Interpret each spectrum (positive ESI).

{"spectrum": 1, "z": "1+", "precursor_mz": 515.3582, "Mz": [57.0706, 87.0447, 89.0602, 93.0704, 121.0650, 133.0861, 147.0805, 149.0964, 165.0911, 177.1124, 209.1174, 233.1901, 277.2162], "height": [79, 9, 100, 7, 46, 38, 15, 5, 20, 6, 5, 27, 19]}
Likely CC(C)(C)CC(C)(C)c1ccc(OCCOCCOCCOCCOCCOCCOCCO)cc1 (C28H50O8, [M+H]+). Elutes at 10.0 min.
Fragment ions: 277.2162: C18H29O2+ from *CCOCCOc1ccc(C(C)(C)CC(C)(C)C)cc1; 233.1901: C16H25O+ from *CCOc1ccc(C(C)(C)CC(C)(C)C)cc1; 209.1174: C12H17O3+; 165.0911: C10H13O2+; 149.0964: C10H13O+; 147.0805: C10H11O+; 121.0650: C8H9O+; 93.0704: C7H9+; 87.0447: C4H7O2+; 57.0706: C4H9+ from *C(C)(C)C
Chance of each structure for C28H50O8 [M+H]+: CC(C)(C)CC(C)(C)c1ccc(OCCOCCOCCOCCOCCOCCOCCO)cc1, p=72%; something else, p=28%

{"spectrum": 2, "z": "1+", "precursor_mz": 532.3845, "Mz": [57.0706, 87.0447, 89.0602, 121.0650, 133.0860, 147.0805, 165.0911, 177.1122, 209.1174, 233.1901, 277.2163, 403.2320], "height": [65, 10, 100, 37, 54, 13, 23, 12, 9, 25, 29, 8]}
Likely CC(C)(C)CC(C)(C)c1ccc(OCCOCCOCCOCCOCCOCCOCCO)cc1 (C28H50O8, [M+NH4]+). Likely class: Benzene and substituted derivatives. Elutes at 10.0 min.
Fragment ions: 277.2163: C18H29O2+ from *CCOCCOc1ccc(C(C)(C)CC(C)(C)C)cc1; 233.1901: C16H25O+ from *CCOc1ccc(C(C)(C)CC(C)(C)C)cc1; 209.1174: C12H17O3+; 165.0911: C10H13O2+; 147.0805: C10H11O+; 121.0650: C8H9O+; 87.0447: C4H7O2+; 57.0706: C4H9+ from *C(C)(C)C
Chance of each structure for C28H50O8 [M+NH4]+: CC(C)(C)CC(C)(C)c1ccc(OCCOCCOCCOCCOCCOCCOCCO)cc1, p=78%; something else, p=22%

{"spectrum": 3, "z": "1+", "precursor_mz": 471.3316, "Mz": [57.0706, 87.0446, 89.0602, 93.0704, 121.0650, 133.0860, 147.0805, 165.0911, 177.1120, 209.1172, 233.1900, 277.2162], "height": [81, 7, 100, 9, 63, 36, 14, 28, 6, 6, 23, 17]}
Likely CC(C)(C)CC(C)(C)c1ccc(OCCOCCOCCOCCOCCOCCO)cc1 (C26H46O7, [M+H]+). Elutes at 10.0 min.
Fragment ions: 277.2162: C18H29O2+ from *CCOCCOc1ccc(C(C)(C)CC(C)(C)C)cc1; 233.1900: C16H25O+ from *CCOc1ccc(C(C)(C)CC(C)(C)C)cc1; 209.1172: C12H17O3+; 165.0911: C10H13O2+; 147.0805: C10H11O+; 121.0650: C8H9O+; 93.0704: C7H9+; 87.0446: C4H7O2+; 57.0706: C4H9+ from *C(C)(C)C
Chance of each structure for C26H46O7 [M+H]+: CC(C)(C)CC(C)(C)c1ccc(OCCOCCOCCOCCOCCOCCO)cc1, p=72%; something else, p=28%

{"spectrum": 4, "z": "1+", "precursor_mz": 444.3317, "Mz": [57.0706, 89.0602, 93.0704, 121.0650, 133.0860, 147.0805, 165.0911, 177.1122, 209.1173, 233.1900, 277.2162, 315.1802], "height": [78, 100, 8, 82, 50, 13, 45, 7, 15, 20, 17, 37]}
Likely CC(C)(C)CC(C)(C)c1ccc(OCCOCCOCCOCCOCCO)cc1 (C24H42O6, [M+NH4]+). Likely class: Benzene and substituted derivatives. Elutes at 10.0 min.
Fragment ions: 315.1802: C16H27O6+ from *c1ccc(OCCOCCOCCOCCOCCO)cc1; 233.1900: C16H25O+ from *CCOc1ccc(C(C)(C)CC(C)(C)C)cc1; 209.1173: C12H17O3+; 165.0911: C10H13O2+; 147.0805: C10H11O+; 121.0650: C8H9O+; 93.0704: C7H9+; 57.0706: C4H9+ from *C(C)(C)C
Chance of each structure for C24H42O6 [M+NH4]+: CC(C)(C)CC(C)(C)c1ccc(OCCOCCOCCOCCOCCO)cc1, p=77%; something else, p=23%

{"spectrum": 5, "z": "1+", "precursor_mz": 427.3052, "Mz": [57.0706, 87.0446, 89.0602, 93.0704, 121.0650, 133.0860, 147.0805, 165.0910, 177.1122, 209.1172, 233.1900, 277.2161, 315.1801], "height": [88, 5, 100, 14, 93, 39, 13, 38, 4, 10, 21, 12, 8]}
[M+H]+ of C24H42O6; best candidate, uncertain: CC(C)(C)CC(C)(C)c1ccc(OCCOCCOCCOCCOCCO)cc1. Likely class: Benzene and substituted derivatives. Elutes at 10.0 min.
Fragment ions: 277.2161: C18H29O2+; 233.1900: C16H25O+; 209.1172: C12H17O3+; 165.0910: C10H13O2+; 147.0805: C10H11O+; 121.0650: C8H9O+; 93.0704: C7H9+; 87.0446: C4H7O2+; 57.0706: C4H9+
Chance of each structure for C24H42O6 [M+H]+: CC(C)(C)CC(C)(C)c1ccc(OCCOCCOCCOCCOCCO)cc1, p=69%; something else, p=31%

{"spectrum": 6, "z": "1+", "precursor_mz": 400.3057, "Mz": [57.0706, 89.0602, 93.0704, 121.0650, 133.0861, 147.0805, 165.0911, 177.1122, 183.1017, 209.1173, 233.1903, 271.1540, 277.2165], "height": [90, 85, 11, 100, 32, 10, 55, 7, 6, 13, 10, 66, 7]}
Likely Triton X-45(n=4), CC(C)(C)CC(C)(C)c1ccc(OCCOCCOCCOCCO)cc1 (C22H38O5, [M+NH4]+). Likely class: Benzene and substituted derivatives. Elutes at 10.0 min.
Fragment ions: 271.1540: C14H23O5+ from *c1ccc(OCCOCCOCCOCCO)cc1; 209.1173: C12H17O3+; 183.1017: C10H15O3+; 165.0911: C10H13O2+; 147.0805: C10H11O+; 121.0650: C8H9O+; 93.0704: C7H9+; 57.0706: C4H9+ from *C(C)(C)C
Chance of each structure for C22H38O5 [M+NH4]+: Triton X-45(n=4), CC(C)(C)CC(C)(C)c1ccc(OCCOCCOCCOCCO)cc1, p=79%; something else, p=21%

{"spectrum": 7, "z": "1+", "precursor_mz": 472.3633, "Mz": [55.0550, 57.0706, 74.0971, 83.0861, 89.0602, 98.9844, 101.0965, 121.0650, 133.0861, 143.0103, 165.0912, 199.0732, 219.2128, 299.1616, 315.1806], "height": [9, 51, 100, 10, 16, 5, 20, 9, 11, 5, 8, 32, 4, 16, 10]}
Ion formula probably C26H50NO6+. The call may need more than this one scan. Elutes at 10.1 min.
Fragment ions: 315.1806: C16H27O6+; 165.0912: C10H13O2+; 121.0650: C8H9O+; 101.0965: C6H13O+; 83.0861: C6H11+; 74.0971: C4H12N+; 57.0706: C4H9+; 55.0550: C4H7+

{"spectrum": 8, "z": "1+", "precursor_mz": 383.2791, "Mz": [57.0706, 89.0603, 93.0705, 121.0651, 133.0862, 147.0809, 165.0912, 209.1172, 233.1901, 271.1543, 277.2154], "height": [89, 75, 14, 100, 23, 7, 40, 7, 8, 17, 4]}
Likely Triton X-45(n=4), CC(C)(C)CC(C)(C)c1ccc(OCCOCCOCCOCCO)cc1 (C22H38O5, [M+H]+). Likely class: Benzene and substituted derivatives. Elutes at 10.1 min.
Fragment ions: 271.1543: C14H23O5+ from *c1ccc(OCCOCCOCCOCCO)cc1; 233.1901: C16H25O+ from *CCOc1ccc(C(C)(C)CC(C)(C)C)cc1; 209.1172: C12H17O3+; 165.0912: C10H13O2+; 147.0809: C10H11O+; 121.0651: C8H9O+; 93.0705: C7H9+; 57.0706: C4H9+ from *C(C)(C)C
Chance of each structure for C22H38O5 [M+H]+: Triton X-45(n=4), CC(C)(C)CC(C)(C)c1ccc(OCCOCCOCCOCCO)cc1, p=77%; something else, p=23%

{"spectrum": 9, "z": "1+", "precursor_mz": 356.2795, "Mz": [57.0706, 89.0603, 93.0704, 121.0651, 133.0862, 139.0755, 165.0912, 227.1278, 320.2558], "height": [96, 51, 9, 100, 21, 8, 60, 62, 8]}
Likely CC(C)(C)CC(C)(C)c1ccc(OCCOCCOCCO)cc1 (C20H34O4, [M+NH4]+). Likely class: Benzene and substituted derivatives. Elutes at 10.1 min.
Fragment ions: 227.1278: C12H19O4+ from *c1ccc(OCCOCCOCCO)cc1; 165.0912: C10H13O2+; 139.0755: C8H11O2+; 121.0651: C8H9O+; 93.0704: C7H9+; 57.0706: C4H9+ from *C(C)(C)C
Chance of each structure for C20H34O4 [M+NH4]+: CC(C)(C)CC(C)(C)c1ccc(OCCOCCOCCO)cc1, p=72%; something else, p=28%

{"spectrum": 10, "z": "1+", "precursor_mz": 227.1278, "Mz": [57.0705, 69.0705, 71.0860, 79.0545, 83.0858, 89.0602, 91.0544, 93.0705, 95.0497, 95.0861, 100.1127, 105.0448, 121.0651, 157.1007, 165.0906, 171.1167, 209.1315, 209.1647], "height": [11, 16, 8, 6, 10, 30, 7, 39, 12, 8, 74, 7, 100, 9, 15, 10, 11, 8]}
[M+H]+ of C12H18O4; best candidate, uncertain: 2-[2-(2-phenoxyethoxy)ethoxy]ethanol, OCCOCCOCCOc1ccccc1. Likely class: Phenol ethers. Elutes at 10.1 min.
Fragment ions: 165.0906: C10H13O2+ loss of C2H6O2; 121.0651: C8H9O+; 95.0861: C7H11+; 95.0497: C6H7O+; 93.0705: C7H9+; 91.0544: C7H7+; 89.0602: C4H9O2+; 83.0858: C6H11+; 79.0545: C6H7+; 71.0860: C5H11+; 69.0705: C5H9+; 57.0705: C4H9+
Chance of each structure for C12H18O4 [M+H]+: 2-[2-(2-phenoxyethoxy)ethoxy]ethanol, OCCOCCOCCOc1ccccc1, p=62%; something else, p=38%

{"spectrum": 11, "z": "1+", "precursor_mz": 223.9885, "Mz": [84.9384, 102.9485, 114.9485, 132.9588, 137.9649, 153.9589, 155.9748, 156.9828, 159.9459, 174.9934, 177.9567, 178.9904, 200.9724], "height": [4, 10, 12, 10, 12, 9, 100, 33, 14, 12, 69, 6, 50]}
Reads as inorganic or metal-containing ion. Elutes at 10.1 min.

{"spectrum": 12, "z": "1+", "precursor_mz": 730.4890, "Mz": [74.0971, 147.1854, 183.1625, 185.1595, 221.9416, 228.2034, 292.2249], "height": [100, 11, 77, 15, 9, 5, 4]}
Low-mass fragments fit 74.0971 C4H12N+. Candidate ion formulas, none certain: C42H68NO9+ (score 0.40, explains 52%). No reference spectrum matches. Elutes at 10.1 min.

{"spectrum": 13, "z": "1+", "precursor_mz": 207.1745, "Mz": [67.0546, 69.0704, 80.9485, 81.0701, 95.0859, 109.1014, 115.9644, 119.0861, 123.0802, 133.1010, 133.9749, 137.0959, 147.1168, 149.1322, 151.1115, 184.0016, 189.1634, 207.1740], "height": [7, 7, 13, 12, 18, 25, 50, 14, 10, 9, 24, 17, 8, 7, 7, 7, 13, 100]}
C14H23O+; most likely C14H22O as [M+H]+. No structure assigned. Elutes at 10.1 min.
Fragment ions: 207.1740: C14H23O+ precursor; 189.1634: C14H21+ loss of H2O; 151.1115: C10H15O+ loss of C4H8; 149.1322: C11H17+ loss of C3H6O; 147.1168: C11H15+ loss of C3H8O; 137.0959: C9H13O+ loss of C5H10; 133.1010: C10H13+ loss of C4H10O; 123.0802: C8H11O+ loss of C6H12; 119.0861: C9H11+ loss of C5H12O; 109.1014: C8H13+ loss of C6H10O; 95.0859: C7H11+; 81.0701: C6H9+; 69.0704: C5H9+; 67.0546: C5H7+

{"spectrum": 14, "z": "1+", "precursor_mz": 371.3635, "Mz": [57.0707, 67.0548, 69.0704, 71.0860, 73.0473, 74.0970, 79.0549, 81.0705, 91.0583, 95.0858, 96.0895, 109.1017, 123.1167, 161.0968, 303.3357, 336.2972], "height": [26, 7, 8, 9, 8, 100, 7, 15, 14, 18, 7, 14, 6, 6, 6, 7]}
Ion formula probably C22H47N2O2+. Elutes at 10.1 min.
Fragment ions: 123.1167: C9H15+; 109.1017: C8H13+; 95.0858: C7H11+; 81.0705: C6H9+; 79.0549: C6H7+; 74.0970: C4H12N+; 71.0860: C5H11+; 69.0704: C5H9+; 67.0548: C5H7+; 57.0707: C4H9+

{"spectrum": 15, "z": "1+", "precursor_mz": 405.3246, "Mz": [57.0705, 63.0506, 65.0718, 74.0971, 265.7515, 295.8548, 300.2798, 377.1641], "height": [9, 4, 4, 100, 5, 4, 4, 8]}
Low-mass fragments fit 74.0971 C4H12N+, 57.0705 C4H9+. Formula: undetermined. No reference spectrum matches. Elutes at 10.2 min.

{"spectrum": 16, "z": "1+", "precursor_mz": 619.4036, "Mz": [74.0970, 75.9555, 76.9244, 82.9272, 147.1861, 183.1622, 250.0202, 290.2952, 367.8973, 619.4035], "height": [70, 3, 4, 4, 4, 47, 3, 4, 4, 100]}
Composition C30H60NaO11+; not identified further. Another ion of the same compound would help confirm this. Much of the strong signal is not assigned to this ion. Elutes at 10.2 min.

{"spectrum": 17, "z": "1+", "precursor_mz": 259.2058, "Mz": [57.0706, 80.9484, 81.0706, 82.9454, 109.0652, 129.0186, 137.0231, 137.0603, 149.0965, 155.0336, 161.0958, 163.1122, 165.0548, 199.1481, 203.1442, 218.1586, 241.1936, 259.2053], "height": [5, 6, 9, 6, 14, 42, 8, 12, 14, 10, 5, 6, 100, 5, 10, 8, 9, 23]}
Ion formula probably C18H27O+. Much of the strong signal is not assigned to this ion. Elutes at 10.2 min.

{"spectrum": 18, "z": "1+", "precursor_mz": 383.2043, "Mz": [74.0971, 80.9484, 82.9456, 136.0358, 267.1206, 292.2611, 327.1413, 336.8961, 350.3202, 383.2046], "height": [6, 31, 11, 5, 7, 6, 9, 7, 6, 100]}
Ion formula probably C18H32NaO7+. Elutes at 10.2 min.

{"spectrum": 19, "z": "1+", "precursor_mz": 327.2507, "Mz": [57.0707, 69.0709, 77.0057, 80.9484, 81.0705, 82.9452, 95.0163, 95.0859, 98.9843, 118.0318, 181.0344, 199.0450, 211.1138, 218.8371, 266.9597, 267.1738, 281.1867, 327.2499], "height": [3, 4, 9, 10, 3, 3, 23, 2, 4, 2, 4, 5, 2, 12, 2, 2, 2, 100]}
Composition C17H36NaO4+; not identified further. Another ion of the same compound would help confirm this. Elutes at 10.2 min.

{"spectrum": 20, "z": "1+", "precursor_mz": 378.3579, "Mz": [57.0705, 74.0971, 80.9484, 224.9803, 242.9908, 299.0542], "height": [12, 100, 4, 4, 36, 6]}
Low-mass fragments fit 74.0971 C4H12N+, 57.0705 C4H9+. Formula: undetermined. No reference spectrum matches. Elutes at 10.2 min.

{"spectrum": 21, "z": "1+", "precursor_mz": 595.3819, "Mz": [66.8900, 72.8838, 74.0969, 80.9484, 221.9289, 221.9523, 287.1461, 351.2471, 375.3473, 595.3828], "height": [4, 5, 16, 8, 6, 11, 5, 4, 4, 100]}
Composition C31H56NaO9+; not identified further. Another ion of the same compound would help confirm this. Elutes at 10.3 min.

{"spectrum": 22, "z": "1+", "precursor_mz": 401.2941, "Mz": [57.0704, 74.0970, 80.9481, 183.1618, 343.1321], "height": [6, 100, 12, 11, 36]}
Low-mass fragments fit 74.0970 C4H12N+, 57.0704 C4H9+. Formula: undetermined. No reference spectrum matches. Elutes at 10.3 min.

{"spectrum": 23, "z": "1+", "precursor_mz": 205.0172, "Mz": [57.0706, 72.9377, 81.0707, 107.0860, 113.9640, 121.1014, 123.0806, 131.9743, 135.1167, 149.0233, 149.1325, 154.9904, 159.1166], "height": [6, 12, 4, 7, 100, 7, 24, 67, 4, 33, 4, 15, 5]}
Reads as inorganic or metal-containing ion. Elutes at 10.3 min.

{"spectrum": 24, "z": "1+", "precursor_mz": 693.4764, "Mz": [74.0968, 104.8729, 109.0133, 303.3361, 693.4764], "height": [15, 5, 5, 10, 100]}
Ion formula probably C34H70NaO12+. Another ion of the same compound would help confirm this. Elutes at 10.3 min.

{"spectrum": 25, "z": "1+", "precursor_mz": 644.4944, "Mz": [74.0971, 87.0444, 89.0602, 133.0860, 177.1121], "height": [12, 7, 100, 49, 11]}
[M+NH4]+ of C32H66O11; a weak lead is CCCCCCCCCCCCOCCOCCOCCOCCOCCOCCOCCOCCOCCOCCO or something close to it. Elutes at 10.3 min.
Fragment ions: 177.1121: C8H17O4+; 133.0860: C6H13O3+; 89.0602: C4H9O2+; 87.0444: C4H7O2+
Chance of each structure for C32H66O11 [M+NH4]+: CCCCCCCCCCCCOCCOCCOCCOCCOCCOCCOCCOCCOCCOCCO, p=64%; something else, p=36%

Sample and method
Source given for the study: environmental samples
Instrument: Q Exactive
Material: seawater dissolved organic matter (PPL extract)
Setting: shipboard incubation experiment
Method: LC-MS/MS positive mode, Q Exactive
Study: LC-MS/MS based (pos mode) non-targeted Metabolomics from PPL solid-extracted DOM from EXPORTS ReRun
